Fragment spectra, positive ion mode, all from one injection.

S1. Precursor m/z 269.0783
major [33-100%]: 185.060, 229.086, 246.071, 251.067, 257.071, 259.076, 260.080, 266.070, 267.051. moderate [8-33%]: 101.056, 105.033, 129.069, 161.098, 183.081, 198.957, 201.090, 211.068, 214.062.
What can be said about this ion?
Neutral losses: H2O to 251.067. RT = 5.4 min

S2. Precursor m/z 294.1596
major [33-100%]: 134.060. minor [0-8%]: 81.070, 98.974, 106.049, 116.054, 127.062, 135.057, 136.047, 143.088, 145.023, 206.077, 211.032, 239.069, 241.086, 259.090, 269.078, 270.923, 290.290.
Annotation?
Tentative composition C18H20N3O+. RT = 5.3 min.
Peak assignments: m/z 134.060 C8H8NO+

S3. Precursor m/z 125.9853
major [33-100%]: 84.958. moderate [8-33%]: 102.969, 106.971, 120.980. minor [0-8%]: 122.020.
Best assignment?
Probably not a sample metabolite as such: calcium adduct ion, CaC3H4NO2+. RT = 5.1 min

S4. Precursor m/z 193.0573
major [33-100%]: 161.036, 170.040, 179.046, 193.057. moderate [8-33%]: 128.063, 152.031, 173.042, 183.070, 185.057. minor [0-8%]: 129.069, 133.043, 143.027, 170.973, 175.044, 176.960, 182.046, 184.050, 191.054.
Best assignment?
Probably not a sample metabolite as such: calcium adduct ion, CaC6H17O2S+. RT = 5.4 min

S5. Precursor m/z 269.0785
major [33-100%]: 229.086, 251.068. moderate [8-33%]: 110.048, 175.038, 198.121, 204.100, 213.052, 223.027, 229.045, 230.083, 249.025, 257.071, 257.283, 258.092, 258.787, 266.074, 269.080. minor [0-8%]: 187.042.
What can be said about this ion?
Tentative composition C14H14NaO4+. RT = 5.4 min.
Peak assignments: m/z 175.038 C10H7O3+ loss of C4H7NaO | m/z 229.045 C11H10NaO4+ loss of C3H4 | m/z 229.086 C14H13O3+ loss of HNaO | m/z 251.068 C14H12NaO3+ loss of H2O | m/z 269.080 C14H14NaO4+ (precursor)

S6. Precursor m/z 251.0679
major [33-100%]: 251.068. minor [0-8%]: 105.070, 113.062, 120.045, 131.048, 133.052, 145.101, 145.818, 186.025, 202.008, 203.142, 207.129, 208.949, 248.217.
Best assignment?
Tentative composition C14H12NaO3+. A better scan would help confirm this. RT = 5.4 min

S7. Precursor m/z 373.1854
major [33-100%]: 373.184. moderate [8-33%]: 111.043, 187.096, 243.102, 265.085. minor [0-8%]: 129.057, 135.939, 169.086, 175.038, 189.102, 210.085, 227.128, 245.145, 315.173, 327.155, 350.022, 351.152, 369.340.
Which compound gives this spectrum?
The ion is C18H29O8+. A better scan would help confirm this. RT = 5.2 min

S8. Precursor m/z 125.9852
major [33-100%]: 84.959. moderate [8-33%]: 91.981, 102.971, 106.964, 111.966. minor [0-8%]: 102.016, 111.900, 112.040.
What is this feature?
Probably not a sample metabolite as such: calcium adduct ion, CaC3H4NO2+. A better scan would help confirm this. RT = 5.1 min

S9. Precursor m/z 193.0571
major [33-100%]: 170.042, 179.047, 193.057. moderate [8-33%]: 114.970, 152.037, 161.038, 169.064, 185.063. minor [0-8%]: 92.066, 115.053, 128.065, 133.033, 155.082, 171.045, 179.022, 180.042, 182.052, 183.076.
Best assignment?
Probably not a sample metabolite as such: calcium adduct ion, CaC6H17O2S+. RT = 5.4 min

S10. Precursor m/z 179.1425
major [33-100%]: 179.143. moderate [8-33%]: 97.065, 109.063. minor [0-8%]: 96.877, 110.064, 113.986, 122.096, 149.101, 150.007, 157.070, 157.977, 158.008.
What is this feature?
Tentative composition C12H19O+. RT = 5.3 min.
Peak assignments: m/z 97.065 C6H9O+ loss of C6H10 | m/z 109.063 C7H9O+ loss of C5H10 | m/z 179.143 C12H19O+ (precursor)
Candidates for C12H18O [M+H]+, with the chance of each: 4a,8-Dimethyl-4,4a,5,6,7,8-hexahydro-3H-, CC1CCCC2(C)CCC(=O)C=C12 20% | 2-[(Z)-hex-2-enyl]-3-methylcyclopent-2-en-1-one, CCCC=CCC1=C(C)CCC1=O 5% | CC1CCCC2(C)CC(O)=CC=C12 (in silico) 3% | something else 72%

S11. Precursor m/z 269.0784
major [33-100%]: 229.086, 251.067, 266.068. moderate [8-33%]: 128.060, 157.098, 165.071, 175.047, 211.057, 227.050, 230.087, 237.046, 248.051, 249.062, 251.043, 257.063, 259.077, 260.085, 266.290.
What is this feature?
Tentative composition C14H14NaO4+. Much of the strong signal is not assigned to this ion. RT = 5.4 min

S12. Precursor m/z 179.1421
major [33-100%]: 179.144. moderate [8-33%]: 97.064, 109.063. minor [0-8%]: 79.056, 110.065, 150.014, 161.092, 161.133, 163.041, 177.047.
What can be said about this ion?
C12H19O+; most likely C12H18O as [M+H]+. No structure assigned. A better scan would help confirm this. RT = 5.3 min.
Peak assignments: m/z 97.064 C6H9O+ loss of C6H10 | m/z 109.063 C7H9O+ loss of C5H10 | m/z 161.133 C12H17+ loss of H2O | m/z 179.144 C12H19O+ (precursor)
Candidates for C12H18O [M+H]+, with the chance of each: 4a,8-Dimethyl-4,4a,5,6,7,8-hexahydro-3H-, CC1CCCC2(C)CCC(=O)C=C12 15% | 4a,7-dimethyl-3,4,5,6,7,8-hexahydronaphthalen-2-one, CC1CCC2(C)CCC(=O)C=C2C1 9% | CC12CCCCCC1=CC(=O)CC2 5% | something else 71%

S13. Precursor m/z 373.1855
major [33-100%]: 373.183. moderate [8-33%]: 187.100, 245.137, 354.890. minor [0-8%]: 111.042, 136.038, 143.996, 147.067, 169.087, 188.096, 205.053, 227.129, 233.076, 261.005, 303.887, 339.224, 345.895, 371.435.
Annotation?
The ion is C18H29O8+. A better scan would help confirm this. RT = 5.2 min

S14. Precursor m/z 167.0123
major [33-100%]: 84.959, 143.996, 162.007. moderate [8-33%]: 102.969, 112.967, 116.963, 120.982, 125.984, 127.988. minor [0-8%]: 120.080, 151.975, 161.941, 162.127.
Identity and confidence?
Reads as inorganic or metal-containing ion. RT = 5.2 min

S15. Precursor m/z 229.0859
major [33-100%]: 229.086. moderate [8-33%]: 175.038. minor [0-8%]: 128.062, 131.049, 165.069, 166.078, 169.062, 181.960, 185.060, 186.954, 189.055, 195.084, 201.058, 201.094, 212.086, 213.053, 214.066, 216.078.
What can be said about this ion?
The ion is C14H13O3+. RT = 5.3 min

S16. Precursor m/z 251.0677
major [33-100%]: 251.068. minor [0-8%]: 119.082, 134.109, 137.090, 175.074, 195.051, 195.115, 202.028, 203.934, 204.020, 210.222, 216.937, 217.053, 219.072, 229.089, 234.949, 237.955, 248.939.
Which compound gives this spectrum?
Tentative composition C14H12NaO3+. A better scan would help confirm this. RT = 5.4 min

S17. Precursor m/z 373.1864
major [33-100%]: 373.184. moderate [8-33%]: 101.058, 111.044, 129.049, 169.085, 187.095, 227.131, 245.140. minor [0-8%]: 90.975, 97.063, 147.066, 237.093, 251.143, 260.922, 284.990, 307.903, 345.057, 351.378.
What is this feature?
The ion is C18H29O8+. A better scan would help confirm this. RT = 5.2 min

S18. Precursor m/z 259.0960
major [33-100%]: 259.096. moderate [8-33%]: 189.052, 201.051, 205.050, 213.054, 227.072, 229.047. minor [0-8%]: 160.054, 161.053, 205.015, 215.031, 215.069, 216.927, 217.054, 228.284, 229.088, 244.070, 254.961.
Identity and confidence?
C15H15O4+; most likely C15H14O4 as [M+H]+. No structure assigned. RT = 5.3 min

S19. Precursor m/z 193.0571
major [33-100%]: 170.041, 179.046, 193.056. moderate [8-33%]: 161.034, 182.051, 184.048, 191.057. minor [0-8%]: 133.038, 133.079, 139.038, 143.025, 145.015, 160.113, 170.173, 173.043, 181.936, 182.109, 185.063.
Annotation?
Probably not a sample metabolite as such: calcium adduct ion, CaC6H17O2S+. RT = 5.4 min

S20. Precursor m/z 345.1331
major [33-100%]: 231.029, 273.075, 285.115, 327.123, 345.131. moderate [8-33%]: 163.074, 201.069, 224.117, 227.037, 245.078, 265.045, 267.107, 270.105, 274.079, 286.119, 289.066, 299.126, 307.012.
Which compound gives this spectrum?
Tentative composition C19H21O6+. RT = 5.1 min

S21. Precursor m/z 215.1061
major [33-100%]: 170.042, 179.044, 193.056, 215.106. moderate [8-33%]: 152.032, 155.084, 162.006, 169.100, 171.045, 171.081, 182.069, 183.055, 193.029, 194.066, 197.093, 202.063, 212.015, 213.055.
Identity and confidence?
The ion is C14H15O2+. A better scan would help confirm this. Much of the strong signal is not assigned to this ion. RT = 5.4 min

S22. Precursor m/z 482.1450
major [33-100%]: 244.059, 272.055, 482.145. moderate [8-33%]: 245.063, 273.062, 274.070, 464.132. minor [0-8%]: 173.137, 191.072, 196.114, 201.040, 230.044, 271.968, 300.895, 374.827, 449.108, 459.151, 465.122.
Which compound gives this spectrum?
C25H24NO9+; most likely C25H23NO9 as [M+H]+. No structure assigned. RT = 5.1 min.
Peak assignments: m/z 201.040 C8H9O6+ | m/z 230.044 C12H8NO4+ | m/z 244.059 C13H10NO4+ | m/z 272.055 C14H10NO5+ | m/z 274.070 C14H12NO5+ | m/z 464.132 C25H22NO8+ loss of H2O | m/z 482.145 C25H24NO9+ (precursor)

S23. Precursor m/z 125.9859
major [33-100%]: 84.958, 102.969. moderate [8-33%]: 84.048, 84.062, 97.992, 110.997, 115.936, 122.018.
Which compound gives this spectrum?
Probably not a sample metabolite as such: calcium adduct ion, CaC3H4NO2+. RT = 5.1 min

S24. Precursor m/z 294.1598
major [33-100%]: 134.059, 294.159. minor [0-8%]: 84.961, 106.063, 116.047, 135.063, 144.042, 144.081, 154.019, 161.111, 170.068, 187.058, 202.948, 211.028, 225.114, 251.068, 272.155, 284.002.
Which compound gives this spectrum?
C18H20N3O+; most likely C18H19N3O as [M+H]+. No structure assigned. A better scan would help confirm this. RT = 5.2 min.
Peak assignments: m/z 134.059 C8H8NO+ | m/z 144.081 C10H10N+ | m/z 294.159 C18H20N3O+ (precursor)
Candidates for C18H19N3O [M+H]+, with the chance of each: N-[2-(1H-indol-3-yl)ethyl]-2-(methylamino)benzamide, CNc1ccccc1C(=O)NCCc1c[nH]c2ccccc12 22% | something else 78%

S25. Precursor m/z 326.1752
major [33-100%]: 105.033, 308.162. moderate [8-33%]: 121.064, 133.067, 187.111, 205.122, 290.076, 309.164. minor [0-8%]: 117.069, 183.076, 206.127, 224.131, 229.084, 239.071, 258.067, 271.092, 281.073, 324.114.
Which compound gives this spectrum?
C20H24NO3+; most likely C20H23NO3 as [M+H]+. No structure assigned. RT = 5.4 min.
Peak assignments: m/z 105.033 C7H5O+ | m/z 117.069 C9H9+ | m/z 121.064 C8H9O+ | m/z 187.111 C13H15O+ | m/z 205.122 C13H17O2+ | m/z 229.084 C14H13O3+ loss of C6H11N | m/z 239.071 C15H11O3+ loss of C5H13N | m/z 308.162 C20H22NO2+ loss of H2O

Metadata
Organism: Citrus sinensis
MS platform: maXis 4G
Preparation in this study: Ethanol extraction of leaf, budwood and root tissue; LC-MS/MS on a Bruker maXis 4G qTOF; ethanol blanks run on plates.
Run details: disease rating: 2.5; genotype: rootstock 897 (Cleo x Flying Dragon Trifoliate); strain: Ruby Red scion; setting: orchard grove; material: Roots; extract: ethanol
Study: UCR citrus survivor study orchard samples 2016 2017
